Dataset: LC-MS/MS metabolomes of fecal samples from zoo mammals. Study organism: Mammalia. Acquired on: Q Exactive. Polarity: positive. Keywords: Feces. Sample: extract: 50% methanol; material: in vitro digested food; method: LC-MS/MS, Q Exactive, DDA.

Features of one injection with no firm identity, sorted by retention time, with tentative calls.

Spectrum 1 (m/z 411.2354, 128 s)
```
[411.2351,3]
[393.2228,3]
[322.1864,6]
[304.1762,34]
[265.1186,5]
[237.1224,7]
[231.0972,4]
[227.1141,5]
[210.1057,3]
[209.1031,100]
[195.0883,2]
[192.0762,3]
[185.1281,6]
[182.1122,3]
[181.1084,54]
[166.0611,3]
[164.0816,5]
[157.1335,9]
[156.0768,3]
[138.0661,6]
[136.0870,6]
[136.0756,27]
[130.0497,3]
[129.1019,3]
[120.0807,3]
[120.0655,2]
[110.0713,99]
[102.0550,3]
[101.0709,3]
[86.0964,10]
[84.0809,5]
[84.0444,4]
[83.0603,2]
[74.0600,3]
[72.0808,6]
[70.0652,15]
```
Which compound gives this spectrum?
Likely formula C18H30N6O5 ([M+H]+, ion C18H31N6O5+). Likely class: Polypeptides.
Peak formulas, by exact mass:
- 411.2351 C18H31N6O5+ precursor
- 322.1864 C15H24N5O3+
- 304.1762 C15H22N5O2+
- 265.1186 C13H17N2O4+
- 237.1224 C12H17N2O3+
- 227.1141 C9H15N4O3+
- 209.1031 C9H13N4O2+
- 185.1281 C9H17N2O2+
- 181.1084 C8H13N4O+
- 164.0816 C8H10N3O+
- 157.1335 C8H17N2O+
- 138.0661 C6H8N3O+
- 136.0870 C7H10N3+
- 136.0756 C8H10NO+
- 110.0713 C5H8N3+
- 86.0964 C5H12N+
- 84.0809 C5H10N+
- 84.0444 C4H6NO+
- 72.0808 C4H10N+
- 70.0652 C4H8N+
Structure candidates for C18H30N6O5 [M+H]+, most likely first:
- 0.07 CC(C)CC(NC(=O)C(Cc1cnc[nH]1)NC(=O)C(C)N)C(=O)NC(C)C(=O)O (in silico)
- 0.05 CCC(C)C(NC(=O)C(Cc1cnc[nH]1)NC(=O)C(C)N)C(=O)NC(C)C(=O)O (in silico)
- 0.88 other

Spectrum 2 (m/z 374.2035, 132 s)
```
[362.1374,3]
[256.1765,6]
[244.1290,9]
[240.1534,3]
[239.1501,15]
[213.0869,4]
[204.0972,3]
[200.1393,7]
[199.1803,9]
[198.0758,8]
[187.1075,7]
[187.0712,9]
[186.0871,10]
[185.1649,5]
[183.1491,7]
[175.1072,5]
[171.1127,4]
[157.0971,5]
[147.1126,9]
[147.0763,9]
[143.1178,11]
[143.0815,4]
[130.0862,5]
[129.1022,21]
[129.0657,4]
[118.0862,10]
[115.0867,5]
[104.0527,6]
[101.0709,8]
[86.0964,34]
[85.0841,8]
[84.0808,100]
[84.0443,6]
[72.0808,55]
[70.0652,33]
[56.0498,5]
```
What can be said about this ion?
Tentative composition C15H28N5O6+.
Peak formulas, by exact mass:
- 256.1765 C11H22N5O2+
- 244.1290 C10H18N3O4+
- 239.1501 C11H19N4O2+
- 200.1393 C9H18N3O2+
- 199.1803 C11H23N2O+
- 198.0758 C9H12NO4+
- 187.1075 C8H15N2O3+
- 187.0712 C7H11N2O4+
- 186.0871 C7H12N3O3+
- 185.1649 C10H21N2O+
- 183.1491 C10H19N2O+
- 175.1072 C7H15N2O3+
- 171.1127 C8H15N2O2+
- 157.0971 C7H13N2O2+
- 147.1126 C6H15N2O2+
- 147.0763 C5H11N2O3+
- 143.1178 C7H15N2O+
- 143.0815 C6H11N2O2+
- 130.0862 C6H12NO2+
- 129.1022 C6H13N2O+
- 118.0862 C5H12NO2+
- 115.0867 C5H11N2O+
- 101.0709 C4H9N2O+
- 86.0964 C5H12N+
- 84.0808 C5H10N+
- 84.0443 C4H6NO+
- 72.0808 C4H10N+
- 70.0652 C4H8N+
- 56.0498 C3H6N+

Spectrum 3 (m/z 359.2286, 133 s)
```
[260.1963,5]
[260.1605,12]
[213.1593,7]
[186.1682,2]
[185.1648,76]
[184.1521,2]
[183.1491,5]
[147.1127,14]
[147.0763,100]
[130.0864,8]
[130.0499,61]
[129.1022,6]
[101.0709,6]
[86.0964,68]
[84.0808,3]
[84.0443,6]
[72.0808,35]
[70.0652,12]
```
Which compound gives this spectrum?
Tentatively Leu-Val-Gln, CC(C)CC(N)C(=O)NC(C(=O)NC(CCC(N)=O)C(=O)O)C(C)C or a related isomer (C16H30N4O5, [M+H]+). Likely class: Polypeptides.
Peak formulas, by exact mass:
- 260.1963 C12H26N3O3+
- 260.1605 C11H22N3O4+
- 213.1593 C11H21N2O2+
- 185.1648 C10H21N2O+
- 183.1491 C10H19N2O+
- 147.1127 C6H15N2O2+
- 147.0763 C5H11N2O3+
- 130.0864 C6H12NO2+
- 130.0499 C5H8NO3+
- 129.1022 C6H13N2O+
- 101.0709 C4H9N2O+
- 86.0964 C5H12N+
- 84.0443 C4H6NO+
- 72.0808 C4H10N+
- 70.0652 C4H8N+

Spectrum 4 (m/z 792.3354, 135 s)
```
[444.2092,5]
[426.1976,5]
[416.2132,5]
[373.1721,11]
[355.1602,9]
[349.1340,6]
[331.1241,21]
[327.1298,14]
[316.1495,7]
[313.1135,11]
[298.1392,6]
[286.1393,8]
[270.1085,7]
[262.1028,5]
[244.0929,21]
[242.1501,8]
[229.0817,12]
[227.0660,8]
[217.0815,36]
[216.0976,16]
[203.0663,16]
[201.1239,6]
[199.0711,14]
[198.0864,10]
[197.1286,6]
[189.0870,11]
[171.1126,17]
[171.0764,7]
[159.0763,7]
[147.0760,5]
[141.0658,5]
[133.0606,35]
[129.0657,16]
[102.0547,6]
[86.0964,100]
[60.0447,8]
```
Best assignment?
By mass alone: 171.1126 C8H15N2O2+, 171.0764 C7H11N2O3+, 159.0763 C6H11N2O3+, 129.0657 C5H9N2O2+, 102.0547 C4H8NO2+, 86.0964 C5H12N+, 60.0447 C2H6NO+. Formula: undetermined. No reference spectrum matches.

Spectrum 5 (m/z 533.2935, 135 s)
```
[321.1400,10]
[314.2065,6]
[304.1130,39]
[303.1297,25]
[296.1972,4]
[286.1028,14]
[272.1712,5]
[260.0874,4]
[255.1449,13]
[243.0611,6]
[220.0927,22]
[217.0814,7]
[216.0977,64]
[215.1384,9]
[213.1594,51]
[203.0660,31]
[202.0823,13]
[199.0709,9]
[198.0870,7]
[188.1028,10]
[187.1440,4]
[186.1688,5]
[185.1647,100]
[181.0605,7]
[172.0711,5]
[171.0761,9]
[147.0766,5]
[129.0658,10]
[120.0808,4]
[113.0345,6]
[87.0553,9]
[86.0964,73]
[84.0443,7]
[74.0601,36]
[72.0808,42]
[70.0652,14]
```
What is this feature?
By mass alone: 171.0761 C7H11N2O3+, 147.0766 C5H11N2O3+, 129.0658 C5H9N2O2+, 113.0345 C4H5N2O2+, 87.0553 C3H7N2O+, 86.0964 C5H12N+, 84.0443 C4H6NO+, 74.0601 C3H8NO+, 72.0808 C4H10N+, 70.0652 C4H8N+. Formula: undetermined. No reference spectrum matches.

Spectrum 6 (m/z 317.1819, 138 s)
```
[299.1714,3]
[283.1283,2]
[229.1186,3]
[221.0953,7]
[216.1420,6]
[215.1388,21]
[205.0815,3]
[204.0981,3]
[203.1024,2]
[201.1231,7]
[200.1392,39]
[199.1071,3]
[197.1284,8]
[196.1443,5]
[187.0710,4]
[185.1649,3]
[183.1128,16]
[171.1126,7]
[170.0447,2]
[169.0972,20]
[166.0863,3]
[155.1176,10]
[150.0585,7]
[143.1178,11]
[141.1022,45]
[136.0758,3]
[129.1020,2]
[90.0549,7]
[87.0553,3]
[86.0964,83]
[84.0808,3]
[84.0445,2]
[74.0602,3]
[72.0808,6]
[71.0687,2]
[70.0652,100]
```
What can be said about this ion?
Likely formula C13H24N4O5 ([M+H]+, ion C13H25N4O5+). A better scan would help confirm this.
Peak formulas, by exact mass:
- 215.1388 C10H19N2O3+
- 201.1231 C9H17N2O3+
- 200.1392 C9H18N3O2+
- 197.1284 C10H17N2O2+
- 196.1443 C10H18N3O+
- 187.0710 C7H11N2O4+
- 183.1128 C9H15N2O2+
- 171.1126 C8H15N2O2+
- 169.0972 C8H13N2O2+
- 155.1176 C8H15N2O+
- 143.1178 C7H15N2O+
- 141.1022 C7H13N2O+
- 90.0549 C3H8NO2+
- 86.0964 C5H12N+
- 72.0808 C4H10N+
- 70.0652 C4H8N+

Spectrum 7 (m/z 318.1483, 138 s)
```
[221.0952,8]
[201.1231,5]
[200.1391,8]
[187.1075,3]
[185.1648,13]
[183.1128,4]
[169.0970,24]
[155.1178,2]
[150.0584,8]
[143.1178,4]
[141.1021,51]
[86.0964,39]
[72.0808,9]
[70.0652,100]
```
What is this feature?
Tentatively Pro-Ala-Met, CSCCC(NC(=O)C(C)NC(=O)C1CCCN1)C(=O)O or a related isomer (C13H23N3O4S, [M+H]+). Likely class: Carboxylic acids and derivatives.
Peak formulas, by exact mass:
- 221.0952 C8H17N2O3S+
- 201.1231 C9H17N2O3+
- 200.1391 C9H18N3O2+
- 185.1648 C10H21N2O+
- 169.0970 C8H13N2O2+
- 150.0584 C5H12NO2S+
- 143.1178 C7H15N2O+
- 141.1021 C7H13N2O+
- 86.0964 C5H12N+
- 72.0808 C4H10N+
- 70.0652 C4H8N+
Structure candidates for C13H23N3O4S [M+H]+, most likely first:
- 0.54 Pro-Ala-Met, CSCCC(NC(=O)C(C)NC(=O)C1CCCN1)C(=O)O
- 0.46 other

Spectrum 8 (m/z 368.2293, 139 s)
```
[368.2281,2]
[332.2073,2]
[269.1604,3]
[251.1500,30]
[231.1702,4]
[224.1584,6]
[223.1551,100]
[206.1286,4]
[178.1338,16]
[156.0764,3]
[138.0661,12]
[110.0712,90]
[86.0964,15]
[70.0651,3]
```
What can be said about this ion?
Tentatively CC(C)CC(NC(=O)C(N)Cc1cnc[nH]1)C(=O)NC(C(=O)O)C(C)C or a related isomer (C17H29N5O4, [M+H]+).
Peak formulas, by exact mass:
- 368.2281 C17H30N5O4+ precursor
- 251.1500 C12H19N4O2+
- 223.1551 C11H19N4O+
- 206.1286 C11H16N3O+
- 178.1338 C10H16N3+
- 138.0661 C6H8N3O+
- 110.0712 C5H8N3+
- 86.0964 C5H12N+
Structure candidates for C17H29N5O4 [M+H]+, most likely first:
- 0.07 CC(C)CC(NC(=O)C(N)Cc1cnc[nH]1)C(=O)NC(C(=O)O)C(C)C
- 0.03 CCC(C)C(NC(=O)C(N)Cc1cnc[nH]1)C(=O)NC(C(=O)O)C(C)C
- 0.90 other

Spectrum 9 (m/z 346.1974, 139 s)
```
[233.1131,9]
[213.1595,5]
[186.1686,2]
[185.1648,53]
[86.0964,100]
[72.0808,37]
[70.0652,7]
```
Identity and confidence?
Likely formula C15H27N3O6 ([M+H]+, ion C15H28N3O6+). Likely class: Polypeptides.
Peak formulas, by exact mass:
- 233.1131 C9H17N2O5+
- 213.1595 C11H21N2O2+
- 185.1648 C10H21N2O+
- 86.0964 C5H12N+
- 72.0808 C4H10N+
- 70.0652 C4H8N+
Structure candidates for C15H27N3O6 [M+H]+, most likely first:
- 0.30 Leu-Val-Asp, CC(C)CC(N)C(=O)NC(C(=O)NC(CC(=O)O)C(=O)O)C(C)C
- 0.10 Ile-Val-Asp, CCC(C)C(N)C(=O)NC(C(=O)NC(CC(=O)O)C(=O)O)C(C)C
- 0.60 other

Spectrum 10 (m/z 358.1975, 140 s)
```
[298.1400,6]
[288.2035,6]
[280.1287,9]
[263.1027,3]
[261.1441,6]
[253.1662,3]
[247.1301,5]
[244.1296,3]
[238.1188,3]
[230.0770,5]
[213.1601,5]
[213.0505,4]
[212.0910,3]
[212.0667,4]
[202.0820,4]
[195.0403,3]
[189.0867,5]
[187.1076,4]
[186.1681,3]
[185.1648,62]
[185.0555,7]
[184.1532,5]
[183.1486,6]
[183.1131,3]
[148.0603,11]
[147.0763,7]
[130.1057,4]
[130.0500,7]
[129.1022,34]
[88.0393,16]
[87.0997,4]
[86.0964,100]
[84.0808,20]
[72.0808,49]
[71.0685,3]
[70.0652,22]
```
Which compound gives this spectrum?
Tentative composition C16H28N3O6+.
Peak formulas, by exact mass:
- 298.1400 C13H20N3O5+
- 280.1287 C13H18N3O4+
- 261.1441 C11H21N2O5+
- 230.0770 C8H12N3O5+
- 213.1601 C11H21N2O2+
- 213.0505 C8H9N2O5+
- 212.0667 C8H10N3O4+
- 189.0867 C7H13N2O4+
- 185.1648 C10H21N2O+
- 185.0555 C7H9N2O4+
- 183.1486 C10H19N2O+
- 148.0603 C5H10NO4+
- 147.0763 C5H11N2O3+
- 130.0500 C5H8NO3+
- 129.1022 C6H13N2O+
- 88.0393 C3H6NO2+
- 86.0964 C5H12N+
- 84.0808 C5H10N+
- 72.0808 C4H10N+
- 70.0652 C4H8N+

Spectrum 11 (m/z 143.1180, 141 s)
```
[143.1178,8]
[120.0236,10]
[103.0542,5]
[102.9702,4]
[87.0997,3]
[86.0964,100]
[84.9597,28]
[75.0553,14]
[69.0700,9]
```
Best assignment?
Likely formula C7H14N2O ([M+H]+, ion C7H15N2O+). Likely class: Carboxylic acids and derivatives.
Peak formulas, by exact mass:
- 143.1178 C7H15N2O+ precursor
- 86.0964 C5H12N+
- 75.0553 C2H7N2O+
- 69.0700 C5H9+

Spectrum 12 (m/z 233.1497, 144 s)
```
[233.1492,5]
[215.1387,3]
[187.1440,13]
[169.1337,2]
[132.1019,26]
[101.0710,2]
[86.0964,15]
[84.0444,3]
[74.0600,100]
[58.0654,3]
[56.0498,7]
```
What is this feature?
Likely formula C10H20N2O4 ([M+H]+, ion C10H21N2O4+). Likely class: Carboxylic acids and derivatives.
Peak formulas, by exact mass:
- 233.1492 C10H21N2O4+ precursor
- 187.1440 C9H19N2O2+
- 132.1019 C6H14NO2+
- 86.0964 C5H12N+
- 74.0600 C3H8NO+
- 56.0498 C3H6N+
Structure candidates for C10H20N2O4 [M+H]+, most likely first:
- 0.30 Threonylleucine, CC(C)CC(NC(=O)C(N)C(C)O)C(=O)O
- 0.10 Thr-Ile, CCC(C)C(NC(=O)C(N)C(C)O)C(=O)O
- 0.60 other

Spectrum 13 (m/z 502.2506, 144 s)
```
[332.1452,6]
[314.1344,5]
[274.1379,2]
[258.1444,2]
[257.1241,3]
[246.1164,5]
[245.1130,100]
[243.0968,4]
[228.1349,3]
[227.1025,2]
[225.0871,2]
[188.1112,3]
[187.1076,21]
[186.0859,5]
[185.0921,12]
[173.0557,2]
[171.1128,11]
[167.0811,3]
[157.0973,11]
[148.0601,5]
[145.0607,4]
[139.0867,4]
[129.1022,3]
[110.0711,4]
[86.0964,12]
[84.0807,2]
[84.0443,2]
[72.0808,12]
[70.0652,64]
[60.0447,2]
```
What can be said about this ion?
Tentative composition C21H36N5O9+.
Peak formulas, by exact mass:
- 332.1452 C13H22N3O7+
- 314.1344 C13H20N3O6+
- 245.1130 C10H17N2O5+
- 187.1076 C8H15N2O3+
- 185.0921 C8H13N2O3+
- 171.1128 C8H15N2O2+
- 157.0973 C7H13N2O2+
- 148.0601 C5H10NO4+
- 110.0711 C5H8N3+
- 86.0964 C5H12N+
- 72.0808 C4H10N+
- 70.0652 C4H8N+

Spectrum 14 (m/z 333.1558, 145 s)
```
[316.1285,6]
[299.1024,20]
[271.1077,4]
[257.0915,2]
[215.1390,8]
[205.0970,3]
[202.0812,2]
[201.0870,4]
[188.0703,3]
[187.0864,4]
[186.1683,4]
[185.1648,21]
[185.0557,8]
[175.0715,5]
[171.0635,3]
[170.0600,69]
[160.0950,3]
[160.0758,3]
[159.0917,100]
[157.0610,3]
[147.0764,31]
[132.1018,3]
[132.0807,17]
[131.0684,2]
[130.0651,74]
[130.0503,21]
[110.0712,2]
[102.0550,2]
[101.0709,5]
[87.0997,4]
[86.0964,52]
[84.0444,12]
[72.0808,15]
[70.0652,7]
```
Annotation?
Tentatively tryptophylglutamine, NC(=O)CCC(NC(=O)C(N)Cc1c[nH]c2ccccc12)C(=O)O or a related isomer (C16H20N4O4, [M+H]+). Likely class: Carboxylic acids and derivatives.
Peak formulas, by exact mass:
- 316.1285 C16H18N3O4+
- 201.0870 C8H13N2O4+
- 185.0557 C7H9N2O4+
- 175.0715 C6H11N2O4+
- 170.0600 C11H8NO+
- 159.0917 C10H11N2+
- 147.0764 C5H11N2O3+
- 132.0807 C9H10N+
- 130.0651 C9H8N+
- 130.0503 C5H8NO3+
- 101.0709 C4H9N2O+
- 86.0964 C5H12N+
- 84.0444 C4H6NO+
- 72.0808 C4H10N+
- 70.0652 C4H8N+
Structure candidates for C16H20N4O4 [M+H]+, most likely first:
- 0.54 tryptophylglutamine, NC(=O)CCC(NC(=O)C(N)Cc1c[nH]c2ccccc12)C(=O)O
- 0.03 Tryptophyl-Gamma-glutamate, NC(CCC(=O)NC(=O)C(N)Cc1c[nH]c2ccccc12)C(=O)O
- 0.43 other

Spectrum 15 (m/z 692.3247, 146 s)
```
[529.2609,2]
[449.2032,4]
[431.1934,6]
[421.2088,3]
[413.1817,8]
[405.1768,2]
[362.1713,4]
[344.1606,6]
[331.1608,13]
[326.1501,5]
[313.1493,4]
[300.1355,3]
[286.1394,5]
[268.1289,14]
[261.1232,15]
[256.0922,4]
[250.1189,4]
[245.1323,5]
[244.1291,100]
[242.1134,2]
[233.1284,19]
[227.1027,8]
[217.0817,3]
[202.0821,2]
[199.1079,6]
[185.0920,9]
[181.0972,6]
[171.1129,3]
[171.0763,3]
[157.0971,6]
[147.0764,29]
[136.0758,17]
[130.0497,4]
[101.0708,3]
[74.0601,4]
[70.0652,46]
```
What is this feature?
By mass alone: 157.0971 C7H13N2O2+, 147.0764 C5H11N2O3+, 136.0758 C8H10NO+, 70.0652 C4H8N+. Formula: undetermined. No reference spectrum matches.

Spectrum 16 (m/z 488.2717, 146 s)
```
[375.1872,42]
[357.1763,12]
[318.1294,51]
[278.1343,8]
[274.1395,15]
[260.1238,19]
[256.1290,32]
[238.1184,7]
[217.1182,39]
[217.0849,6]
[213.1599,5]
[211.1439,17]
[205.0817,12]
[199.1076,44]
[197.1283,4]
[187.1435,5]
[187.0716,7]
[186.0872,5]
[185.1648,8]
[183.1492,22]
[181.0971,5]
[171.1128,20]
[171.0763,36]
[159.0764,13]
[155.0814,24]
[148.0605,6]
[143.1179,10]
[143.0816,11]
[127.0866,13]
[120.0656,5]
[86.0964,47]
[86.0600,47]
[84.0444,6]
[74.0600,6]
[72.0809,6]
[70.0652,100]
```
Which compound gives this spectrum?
Tentative composition C21H38N5O8+.
Peak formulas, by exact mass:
- 375.1872 C15H27N4O7+
- 357.1763 C15H25N4O6+
- 318.1294 C12H20N3O7+
- 278.1343 C10H20N3O6+
- 274.1395 C11H20N3O5+
- 260.1238 C10H18N3O5+
- 256.1290 C11H18N3O4+
- 238.1184 C11H16N3O3+
- 217.1182 C9H17N2O4+
- 213.1599 C11H21N2O2+
- 211.1439 C11H19N2O2+
- 205.0817 C7H13N2O5+
- 199.1076 C9H15N2O3+
- 197.1283 C10H17N2O2+
- 187.1435 C9H19N2O2+
- 187.0716 C7H11N2O4+
- 186.0872 C7H12N3O3+
- 185.1648 C10H21N2O+
- 183.1492 C10H19N2O+
- 181.0971 C9H13N2O2+
- 171.1128 C8H15N2O2+
- 171.0763 C7H11N2O3+
- 159.0764 C6H11N2O3+
- 155.0814 C7H11N2O2+
- 148.0605 C5H10NO4+
- 143.1179 C7H15N2O+
- 143.0816 C6H11N2O2+
- 127.0866 C6H11N2O+
- 120.0656 C4H10NO3+
- 86.0964 C5H12N+
- 86.0600 C4H8NO+
- 84.0444 C4H6NO+
- 74.0600 C3H8NO+
- 72.0809 C4H10N+
- 70.0652 C4H8N+
Structure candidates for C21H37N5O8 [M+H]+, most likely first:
- 0.06 CCC(C)C(N)C(=O)N1CCCC1C(=O)NC(C(=O)NC(C(=O)NCC(=O)O)C(C)O)C(C)O (in silico)
- 0.04 CC(NC(=O)C(N)C(C)O)C(=O)N1CCCC1C(=O)NC(C(=O)NC(C(=O)O)C(C)C)C(C)O
- 0.90 other
